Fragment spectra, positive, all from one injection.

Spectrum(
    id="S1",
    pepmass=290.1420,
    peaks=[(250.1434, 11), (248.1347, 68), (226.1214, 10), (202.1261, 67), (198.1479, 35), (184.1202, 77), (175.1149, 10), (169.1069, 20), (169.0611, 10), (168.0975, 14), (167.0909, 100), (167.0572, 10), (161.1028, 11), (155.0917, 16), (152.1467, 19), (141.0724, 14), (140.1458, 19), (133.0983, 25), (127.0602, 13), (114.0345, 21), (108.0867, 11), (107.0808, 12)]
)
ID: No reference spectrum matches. Formula: undetermined. Eluted at 3.3 min.

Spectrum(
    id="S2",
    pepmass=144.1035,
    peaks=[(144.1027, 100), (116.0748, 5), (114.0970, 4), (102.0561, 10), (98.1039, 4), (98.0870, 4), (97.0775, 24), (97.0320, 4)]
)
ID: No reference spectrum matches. Formula: undetermined. Mass differences fit C3H6 to 102.0561. By mass alone: 102.0561 C4H8NO2+. Eluted at 0.3 min.

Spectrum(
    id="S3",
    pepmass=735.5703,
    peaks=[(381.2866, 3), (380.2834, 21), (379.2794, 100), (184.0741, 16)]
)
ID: Ion formula C42H80NaO8+; adduct and structure open. Eluted at 7.2 min.

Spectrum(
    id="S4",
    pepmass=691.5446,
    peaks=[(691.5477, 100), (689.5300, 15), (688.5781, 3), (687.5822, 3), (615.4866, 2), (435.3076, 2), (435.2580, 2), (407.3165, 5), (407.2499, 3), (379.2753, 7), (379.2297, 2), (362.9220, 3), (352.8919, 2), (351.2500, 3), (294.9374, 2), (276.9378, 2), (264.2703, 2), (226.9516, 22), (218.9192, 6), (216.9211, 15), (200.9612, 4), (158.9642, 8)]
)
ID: Likely inorganic or metal-containing ion. Confidence 0.65. Eluted at 9.4 min.

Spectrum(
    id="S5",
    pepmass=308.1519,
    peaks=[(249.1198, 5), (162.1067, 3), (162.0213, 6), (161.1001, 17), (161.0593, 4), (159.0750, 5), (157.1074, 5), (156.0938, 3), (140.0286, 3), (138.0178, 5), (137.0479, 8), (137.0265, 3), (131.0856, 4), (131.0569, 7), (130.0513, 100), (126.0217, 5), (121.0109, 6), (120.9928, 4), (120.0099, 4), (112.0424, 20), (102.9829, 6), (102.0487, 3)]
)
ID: Ion formula probably C13H26NO5S+. This scan alone may not settle the call. Eluted at 3.2 min.

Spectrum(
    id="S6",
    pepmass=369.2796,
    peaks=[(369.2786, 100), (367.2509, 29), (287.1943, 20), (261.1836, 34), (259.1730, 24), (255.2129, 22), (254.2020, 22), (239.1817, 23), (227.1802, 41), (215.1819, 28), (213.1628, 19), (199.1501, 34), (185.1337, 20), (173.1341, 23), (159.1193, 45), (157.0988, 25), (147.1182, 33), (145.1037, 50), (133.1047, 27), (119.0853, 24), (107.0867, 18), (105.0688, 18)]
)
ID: Ion formula probably C25H37O2+. Another ion of the same compound would help confirm this. Eluted at 5.2 min.

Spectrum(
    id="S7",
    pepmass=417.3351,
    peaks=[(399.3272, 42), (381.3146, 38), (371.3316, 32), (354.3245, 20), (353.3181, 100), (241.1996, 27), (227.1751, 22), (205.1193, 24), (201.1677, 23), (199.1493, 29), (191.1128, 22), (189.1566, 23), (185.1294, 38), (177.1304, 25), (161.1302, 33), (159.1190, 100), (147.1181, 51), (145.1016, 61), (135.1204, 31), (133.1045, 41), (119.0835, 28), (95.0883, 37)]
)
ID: Ion formula C27H45O3+; adduct and structure open. Much of the strong signal is not assigned to this ion. Eluted at 7.5 min.

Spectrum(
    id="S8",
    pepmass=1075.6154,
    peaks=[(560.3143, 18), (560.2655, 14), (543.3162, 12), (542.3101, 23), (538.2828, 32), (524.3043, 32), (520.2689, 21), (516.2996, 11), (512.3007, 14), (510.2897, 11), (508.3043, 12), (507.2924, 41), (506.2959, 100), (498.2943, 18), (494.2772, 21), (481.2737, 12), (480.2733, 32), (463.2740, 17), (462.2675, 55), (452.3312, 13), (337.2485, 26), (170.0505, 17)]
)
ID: Ion formula probably C56H92NaO18+. Another ion of the same compound would help confirm this. Eluted at 4.3 min.

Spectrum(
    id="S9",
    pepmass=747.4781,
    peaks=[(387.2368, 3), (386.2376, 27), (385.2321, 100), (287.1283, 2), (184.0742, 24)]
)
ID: Ion formula C44H68NaO8+; adduct and structure open. Eluted at 7.8 min.

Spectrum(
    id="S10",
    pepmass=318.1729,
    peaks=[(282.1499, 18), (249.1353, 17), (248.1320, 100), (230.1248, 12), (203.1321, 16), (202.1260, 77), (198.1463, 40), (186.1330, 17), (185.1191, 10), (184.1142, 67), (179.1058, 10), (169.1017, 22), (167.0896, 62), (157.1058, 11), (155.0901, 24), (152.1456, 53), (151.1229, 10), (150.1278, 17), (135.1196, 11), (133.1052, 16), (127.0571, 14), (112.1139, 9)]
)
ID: Ion C15H28NO4S+, likely [M+H]+ of C15H27NO4S; structure open. Likely class: Carboxylic acids and derivatives. Confidence 0.82. Eluted at 3.8 min.
Peak assignments: 127.0571 C7H11S+; 133.1052 C7H17S+; 150.1278 C10H16N+; 155.0901 C9H15S+; 157.1058 C9H17S+; 167.0896 C10H15S+; 169.1017 C13H13+; 202.1260 C10H20NOS+; 248.1320 C11H22NO3S+ (loss of C4H6O)

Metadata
Source given for the study: animalia
Instrument: maXis
Preparation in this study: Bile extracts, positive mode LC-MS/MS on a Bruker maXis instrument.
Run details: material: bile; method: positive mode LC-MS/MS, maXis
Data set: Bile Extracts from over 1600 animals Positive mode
